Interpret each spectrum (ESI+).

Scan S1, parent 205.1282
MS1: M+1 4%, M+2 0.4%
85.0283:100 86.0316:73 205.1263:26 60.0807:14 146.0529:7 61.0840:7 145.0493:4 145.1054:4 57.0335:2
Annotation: By mass alone: 60.0807 C3H10N+. RT 4.9 min. Collision energy 50.

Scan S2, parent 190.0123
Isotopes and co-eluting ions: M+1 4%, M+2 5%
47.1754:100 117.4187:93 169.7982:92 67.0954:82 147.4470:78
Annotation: The ion is C5H5KN5O+. Another ion of the same compound would help confirm this. Some main peaks are unassigned, so the spectrum may be mixed. RT 4.9 min. Collision energy 50.

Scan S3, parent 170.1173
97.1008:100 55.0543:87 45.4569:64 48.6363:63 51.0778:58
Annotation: The ion is C9H16NO2+. RT 4.9 min. Collision energy 50.
Annotated peaks: 97.1008 = C7H13+ | 55.0543 = C4H7+

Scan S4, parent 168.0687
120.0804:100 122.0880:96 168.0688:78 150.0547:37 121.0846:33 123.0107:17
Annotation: Unassigned. The spectrum may be mixed. RT 4.9 min. Collision energy 50.

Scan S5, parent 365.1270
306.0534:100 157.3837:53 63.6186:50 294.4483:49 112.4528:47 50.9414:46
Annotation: The ion is C16H21N4O4S+. A better scan would help confirm this. Some main peaks are unassigned, so the spectrum may be mixed. RT 4.9 min. Collision energy 50.

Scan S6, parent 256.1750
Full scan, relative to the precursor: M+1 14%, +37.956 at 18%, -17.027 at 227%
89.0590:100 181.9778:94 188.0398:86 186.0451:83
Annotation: Best ion formula, uncertain: C10H26NO6+. A better scan would help confirm this. Some main peaks are unassigned, so the spectrum may be mixed. RT 4.9 min. Collision energy 50.

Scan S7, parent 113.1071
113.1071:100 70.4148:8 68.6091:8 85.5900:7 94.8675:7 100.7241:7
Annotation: The ion is C6H13N2+. A better scan would help confirm this. RT 4.9 min. Collision energy 50.

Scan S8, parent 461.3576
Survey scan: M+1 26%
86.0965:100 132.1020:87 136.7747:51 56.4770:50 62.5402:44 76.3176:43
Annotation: Best ion formula, uncertain: C24H49N2O6+. Some main peaks are unassigned, so the spectrum may be mixed. RT 4.9 min. Collision energy 50.

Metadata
Organism: Homo sapiens (uninfected)
Mass spectrometer: Thermo Orbitrap Exploris 240
Sample: time: 12 h; dose: 41 µM; health: uninfected; material: red blood cells; chromatography: HILIC; Atlantis Premier BEH Z-HILIC (100 x 2.1mm, 1.7um)
Title: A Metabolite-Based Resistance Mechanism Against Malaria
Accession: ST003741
